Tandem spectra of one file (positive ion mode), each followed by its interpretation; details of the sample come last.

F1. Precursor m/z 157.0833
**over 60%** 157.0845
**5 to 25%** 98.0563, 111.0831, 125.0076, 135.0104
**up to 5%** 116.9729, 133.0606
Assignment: Best ion formula, uncertain: C6H14NaO3+. Another ion of the same compound would help confirm this. Retention 0.9 min.

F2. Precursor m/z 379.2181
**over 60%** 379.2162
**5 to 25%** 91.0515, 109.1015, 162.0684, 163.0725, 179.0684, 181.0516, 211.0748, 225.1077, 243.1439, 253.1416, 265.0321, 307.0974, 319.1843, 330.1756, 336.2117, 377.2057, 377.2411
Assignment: Losses from the precursor: HNCO to 336.2117. Fragments with one fitting formula: 109.1015 C8H13+. No formula scored well. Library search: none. Retention 3.5 min.

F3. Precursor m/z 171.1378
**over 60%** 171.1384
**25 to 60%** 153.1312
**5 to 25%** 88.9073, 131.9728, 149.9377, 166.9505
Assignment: C10H19O2+; most likely C10H18O2 as [M+H]+. No structure assigned. Retention 7.5 min.

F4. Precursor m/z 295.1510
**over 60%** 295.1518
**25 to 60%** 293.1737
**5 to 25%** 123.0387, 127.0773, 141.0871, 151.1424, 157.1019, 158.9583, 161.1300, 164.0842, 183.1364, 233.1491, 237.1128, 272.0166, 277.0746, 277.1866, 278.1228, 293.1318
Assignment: Losses from the precursor: NH3 to 278.1228. Fragments with one fitting formula: 157.1019 C12H13+. No formula scored well. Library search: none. Retention 9.2 min.

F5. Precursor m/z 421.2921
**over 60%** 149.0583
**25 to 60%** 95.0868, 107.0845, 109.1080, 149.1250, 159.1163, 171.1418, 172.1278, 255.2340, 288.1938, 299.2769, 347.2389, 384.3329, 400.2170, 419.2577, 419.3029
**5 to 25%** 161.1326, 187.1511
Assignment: Fragments with one fitting formula: 161.1326 C12H17+, 159.1163 C12H15+. No formula scored well. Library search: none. Retention 8.4 min.

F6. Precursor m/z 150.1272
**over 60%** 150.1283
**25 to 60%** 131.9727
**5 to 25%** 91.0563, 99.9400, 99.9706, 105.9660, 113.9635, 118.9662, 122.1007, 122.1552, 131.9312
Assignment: Best ion formula, uncertain: C10H16N+. Retention 9.9 min.

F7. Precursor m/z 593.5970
**over 60%** 310.3098 [C20H40NO+], 593.5968 [C38H77N2O2+ precursor]
**25 to 60%** 309.3241 [C20H41N2+], 311.3118, 327.3368 [C20H43N2O+]
**5 to 25%** 139.1481 [C10H19+], 193.1183, 228.1669, 266.9931, 267.2195, 269.2434, 328.3368, 329.1580, 337.1374, 362.2656, 591.4219, 591.4837, 591.5172
Assignment: C38H77N2O2+; most likely C38H76N2O2 as [M+H]+. No structure assigned. Likely class: Fatty Acyls. Retention 9.0 min.
Structure candidates for C38H76N2O2 [M+H]+, most likely first: CCCCCCCCCCCCCCCCCC(=O)NCCNC(=O)CCCCCCCCCCCCCCCCC 0.44; CC(C)CCCCCCCCCCCCCCC(=O)NCCNC(=O)CCCCCCCCCCCCCCC(C)C 0.08; other 0.48

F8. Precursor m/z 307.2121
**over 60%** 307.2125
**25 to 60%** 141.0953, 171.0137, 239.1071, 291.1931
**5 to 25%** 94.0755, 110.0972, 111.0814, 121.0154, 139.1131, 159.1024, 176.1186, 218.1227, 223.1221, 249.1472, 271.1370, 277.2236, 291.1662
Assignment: Fragments with one fitting formula: 111.0814 C7H11O+, 110.0972 C7H12N+. No formula scored well. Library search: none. Retention 5.3 min.

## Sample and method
Sample origin: Homo sapiens
Mass spectrometer: maXis
Preparation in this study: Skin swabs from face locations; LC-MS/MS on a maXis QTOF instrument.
Material: facial skin swab
Time: end of washout, week 4
Treatment: no cleanser (washout, water only)
Project: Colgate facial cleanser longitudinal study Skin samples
Keywords: Facial cleanser, skin, temporal
